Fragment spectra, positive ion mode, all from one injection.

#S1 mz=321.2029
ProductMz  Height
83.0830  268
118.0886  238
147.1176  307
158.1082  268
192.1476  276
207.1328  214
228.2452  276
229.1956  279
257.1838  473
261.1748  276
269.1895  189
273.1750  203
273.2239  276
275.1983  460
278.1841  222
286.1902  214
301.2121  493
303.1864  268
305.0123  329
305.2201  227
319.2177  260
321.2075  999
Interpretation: Ion formula probably C19H29O4+. This scan alone may not settle the call. Some main peaks are unassigned, so the spectrum may be mixed. It comes off at 4.5 min.

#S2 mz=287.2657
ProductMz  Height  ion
83.0861  50  C6H11+
165.1118  35
219.1367  26
226.2164  999  C14H28NO+ loss of C2H7NO
227.2191  28
228.1154  72
228.2240  65
230.1225  35
253.1823  32
265.0822  24
270.2479  64
271.1786  41
271.2224  21
287.2690  520  C16H35N2O2+ precursor
Interpretation: Ion formula probably C16H35N2O2+. This scan alone may not settle the call. Confidence 0.71. It comes off at 4.6 min.

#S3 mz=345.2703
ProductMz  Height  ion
226.2169  951  C14H28NO+ loss of C4H9NO3
227.2186  86
343.2102  24
345.2747  999  C18H37N2O4+ precursor
Interpretation: Likely formula C18H36N2O4 ([M+H]+, ion C18H37N2O4+). Confidence 0.84. It comes off at 4.6 min.
Structure candidates for C18H36N2O4 [M+H]+, most likely first: CCCCCCCCCCCC(=O)NCCN(CCO)CC(=O)O (0.49); CCCCCCCCCCCC(=O)N(CCO)CCNCC(=O)O (0.04); other (0.47)

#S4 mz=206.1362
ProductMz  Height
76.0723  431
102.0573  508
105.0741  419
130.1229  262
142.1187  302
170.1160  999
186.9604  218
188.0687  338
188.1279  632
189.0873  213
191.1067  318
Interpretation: [M+H]+ of C9H19NO4; a weak lead is Dexpanthenol, CC(C)(CO)C(O)C(=O)NCCCO or something close to it. It comes off at 4.6 min.

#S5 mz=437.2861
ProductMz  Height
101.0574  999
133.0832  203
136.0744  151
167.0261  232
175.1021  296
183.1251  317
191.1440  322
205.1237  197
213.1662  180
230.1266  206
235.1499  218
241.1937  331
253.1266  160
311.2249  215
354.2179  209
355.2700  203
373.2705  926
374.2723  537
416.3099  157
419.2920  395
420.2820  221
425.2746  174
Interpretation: Ion formula probably C25H41O6+. This scan alone may not settle the call. Some main peaks are unassigned, so the spectrum may be mixed. It comes off at 4.6 min.

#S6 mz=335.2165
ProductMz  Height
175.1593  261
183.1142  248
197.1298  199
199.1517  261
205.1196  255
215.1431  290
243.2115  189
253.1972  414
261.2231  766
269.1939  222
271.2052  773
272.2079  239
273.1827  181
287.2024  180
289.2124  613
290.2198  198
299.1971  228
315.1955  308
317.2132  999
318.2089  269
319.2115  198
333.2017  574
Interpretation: Neutral losses: 2 H2O to 299.1971, CH2O2 to 289.2124. It comes off at 4.6 min.

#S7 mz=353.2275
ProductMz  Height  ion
123.1184  42  C9H15+
159.1185  63  C12H15+ loss of C8H18O5
173.1330  125  C13H17+ loss of C7H16O5
175.1471  173  C13H19+ loss of C7H14O5
189.1665  112
201.1603  38
243.2106  331  C18H27+ loss of C2H6O5
261.2228  355  C18H29O+ loss of C2H4O4
262.2239  93
271.2061  41  C19H27O+ loss of CH6O4
287.2056  75
287.2294  47
288.2082  61
289.2174  170  C19H29O2+ loss of CH2O2 + H2O
290.2197  65
307.2259  365  C19H31O3+ loss of CH2O2
308.2273  94
333.2065  999
334.2092  317
335.2215  590  C20H31O4+ loss of H2O
336.2189  111
351.2191  55
Interpretation: Ion formula probably C20H33O5+. This scan alone may not settle the call. Confidence 0.81. It comes off at 4.6 min.

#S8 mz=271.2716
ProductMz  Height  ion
125.0973  30
135.1122  24
165.1619  26
183.1725  58  C12H23O+ loss of C4H12N2
227.1754  25
235.1620  20
240.2321  942  C15H30NO+ loss of CH5N
241.2372  137
243.2055  22
253.1993  25
254.2468  99  C16H32NO+ loss of NH3
269.2654  28
271.2744  999  C16H35N2O+ precursor
Interpretation: Likely formula C16H34N2O ([M+H]+, ion C16H35N2O+). Confidence 0.99. It comes off at 4.6 min.
Structure candidates for C16H34N2O [M+H]+, most likely first: N-[3-(methylamino)propyl]dodecanamide, CCCCCCCCCCCC(=O)NCCCNC (0.30); N-(3-aminopropyl)-N-methyldodecanamide, CCCCCCCCCCCC(=O)N(C)CCCN (0.07); other (0.63)

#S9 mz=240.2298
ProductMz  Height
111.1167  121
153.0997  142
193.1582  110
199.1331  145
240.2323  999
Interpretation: Composition C15H30NO+; not identified further. May be an in-source fragment. It comes off at 4.6 min.

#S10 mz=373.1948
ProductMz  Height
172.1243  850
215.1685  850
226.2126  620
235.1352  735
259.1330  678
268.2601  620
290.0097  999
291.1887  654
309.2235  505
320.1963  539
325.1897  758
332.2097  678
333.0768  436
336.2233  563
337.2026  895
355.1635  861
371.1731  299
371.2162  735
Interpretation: Ion formula probably C20H30NaO5+. Another ion of the same compound would help confirm this. It comes off at 4.7 min.

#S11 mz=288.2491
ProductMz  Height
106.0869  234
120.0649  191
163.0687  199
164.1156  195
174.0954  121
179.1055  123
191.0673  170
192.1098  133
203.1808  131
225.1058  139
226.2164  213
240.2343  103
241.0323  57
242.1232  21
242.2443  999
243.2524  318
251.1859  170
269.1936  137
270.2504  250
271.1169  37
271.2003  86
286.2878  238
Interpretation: Neutral losses: CH2O2 to 242.2443. It comes off at 4.7 min.

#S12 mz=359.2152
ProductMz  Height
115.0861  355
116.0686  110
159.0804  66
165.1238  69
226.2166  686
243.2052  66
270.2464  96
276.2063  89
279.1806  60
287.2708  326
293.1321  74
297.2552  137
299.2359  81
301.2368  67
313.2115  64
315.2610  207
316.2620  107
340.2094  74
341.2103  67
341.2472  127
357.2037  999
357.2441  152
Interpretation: Ion formula probably C20H32NaO4+. This scan alone may not settle the call. It comes off at 4.7 min.

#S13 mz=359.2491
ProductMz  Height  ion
103.0731  94
106.0373  75
115.0866  959  C5H11N2O+
116.0719  318  C5H10NO2+
133.0949  357
159.0734  78
177.0863  68  C6H13N2O4+ loss of C12H22O
201.1556  79
226.2168  999  C14H28NO+ loss of C4H7NO4
227.2047  119
270.2471  114
287.2729  437
288.2746  202
295.2227  76  C13H31N2O5+ loss of C5H4
297.2515  518  C17H33N2O2+ loss of CH2O3
298.2590  181
315.2620  293  C17H35N2O3+ loss of CO2
319.2341  79
339.2200  78
343.2124  83
357.1603  75
357.1996  595
Interpretation: Likely formula C18H34N2O5 ([M+H]+, ion C18H35N2O5+). This scan alone may not settle the call. Confidence 0.78. It comes off at 4.7 min.

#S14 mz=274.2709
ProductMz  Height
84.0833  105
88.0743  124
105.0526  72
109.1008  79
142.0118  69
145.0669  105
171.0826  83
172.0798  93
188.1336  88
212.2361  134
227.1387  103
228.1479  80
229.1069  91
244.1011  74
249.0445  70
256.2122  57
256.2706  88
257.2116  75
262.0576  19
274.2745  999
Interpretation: Ion formula probably C16H36NO2+. This scan alone may not settle the call. It comes off at 4.7 min.

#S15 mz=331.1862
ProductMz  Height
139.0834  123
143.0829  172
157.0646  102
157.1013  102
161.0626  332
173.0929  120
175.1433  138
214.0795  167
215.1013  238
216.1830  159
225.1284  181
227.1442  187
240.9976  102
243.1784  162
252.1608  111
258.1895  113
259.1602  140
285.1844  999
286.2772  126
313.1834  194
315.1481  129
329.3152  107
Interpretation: Ion formula probably C20H27O4+. This scan alone may not settle the call. It comes off at 4.7 min.

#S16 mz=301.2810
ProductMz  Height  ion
89.0621  24
121.1022  31
133.0994  45  C10H13+ loss of C7H24N2O2
149.1341  33
168.1282  25
173.1345  70
191.1109  23
193.1228  50
200.1999  27
209.1362  25
217.1134  29
227.1946  31
240.2318  999  C15H30NO+ loss of C2H7NO
241.2349  65
242.2390  31
249.0577  24
255.2148  136
257.1935  29
257.2206  24
283.2110  39
285.1853  26
301.2854  490  C17H37N2O2+ precursor
Interpretation: [M+H]+ of C17H36N2O2; a weak lead is lauramidopropyl dimethylamine oxide, CCCCCCCCCCCC(=O)NCCC[N+](C)(C)[O-] or something close to it. This scan alone may not settle the call. Confidence 0.64. It comes off at 4.7 min.
Structure candidates for C17H36N2O2 [M+H]+, most likely first: lauramidopropyl dimethylamine oxide, CCCCCCCCCCCC(=O)NCCC[N+](C)(C)[O-] (0.64); other (0.36)

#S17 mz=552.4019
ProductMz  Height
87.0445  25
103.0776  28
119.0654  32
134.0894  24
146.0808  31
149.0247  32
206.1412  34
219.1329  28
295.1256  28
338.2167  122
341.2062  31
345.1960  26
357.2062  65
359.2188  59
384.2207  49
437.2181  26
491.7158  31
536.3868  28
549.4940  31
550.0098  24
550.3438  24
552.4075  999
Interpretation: Small ions: 146.0808 C6H12NO3+, 87.0445 C4H7O2+. It comes off at 4.8 min.

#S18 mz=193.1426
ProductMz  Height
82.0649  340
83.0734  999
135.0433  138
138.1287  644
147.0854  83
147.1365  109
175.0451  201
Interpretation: Ranked ion formulas (unconfirmed): C10H17N4+ (score 0.15, explains 62%). Neutral losses: CH2O2 to 147.1365. Small ions: 147.1365 C8H19O2+. It comes off at 4.8 min.

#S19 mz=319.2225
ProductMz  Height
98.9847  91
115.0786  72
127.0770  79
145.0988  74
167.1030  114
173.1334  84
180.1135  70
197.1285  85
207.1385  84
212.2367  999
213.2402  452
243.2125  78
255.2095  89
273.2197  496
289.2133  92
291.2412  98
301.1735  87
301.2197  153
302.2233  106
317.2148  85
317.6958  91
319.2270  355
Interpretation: Composition C20H31O3+; not identified further. This scan alone may not settle the call. It comes off at 4.8 min.

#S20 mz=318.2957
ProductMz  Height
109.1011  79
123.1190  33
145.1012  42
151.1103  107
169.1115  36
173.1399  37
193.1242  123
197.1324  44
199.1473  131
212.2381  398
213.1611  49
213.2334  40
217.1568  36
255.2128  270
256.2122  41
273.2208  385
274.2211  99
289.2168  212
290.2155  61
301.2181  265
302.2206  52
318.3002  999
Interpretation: Ion formula probably C18H40NO3+. It comes off at 4.8 min.

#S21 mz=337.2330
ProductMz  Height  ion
123.1179  222  C9H15+
137.1383  152
159.1163  179  C12H15+ loss of C8H18O4
193.1214  351  C12H17O2+ loss of C8H16O2
205.1322  159
245.2253  371  C18H29+ loss of C2H4O4
246.1551  164
255.2087  227  C19H27+ loss of CH6O4
271.2054  412  C19H27O+ loss of CH6O3
273.2214  676  C19H29O+ loss of CH2O2 + H2O
274.2242  208
289.2142  425  C19H29O2+ loss of CH4O2
291.2314  496  C19H31O2+ loss of CH2O2
292.2385  188
301.2217  448
302.2215  166
317.2110  658
318.2092  191
319.2266  999  C20H31O3+ loss of H2O
320.2324  236
323.2190  194  C19H31O4+ loss of CH2
335.2240  277
Interpretation: Composition C20H33O4+; not identified further. This scan alone may not settle the call. Confidence 0.92. It comes off at 4.8 min.

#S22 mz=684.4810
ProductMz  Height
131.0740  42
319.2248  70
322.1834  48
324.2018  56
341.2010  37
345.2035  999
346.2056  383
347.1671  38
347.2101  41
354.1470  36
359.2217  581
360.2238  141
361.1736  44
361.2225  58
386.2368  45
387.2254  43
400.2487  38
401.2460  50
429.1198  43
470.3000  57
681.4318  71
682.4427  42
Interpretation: Ranked ion formulas (unconfirmed): C34H71NO10P+ (score 0.24, explains 86%). It comes off at 4.8 min.

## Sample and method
Sample origin: Homo sapiens
Mass spectrometer: maXis
Preparation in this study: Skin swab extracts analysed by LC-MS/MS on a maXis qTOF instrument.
This injection: material: skin swab extract
Title: skin swabs
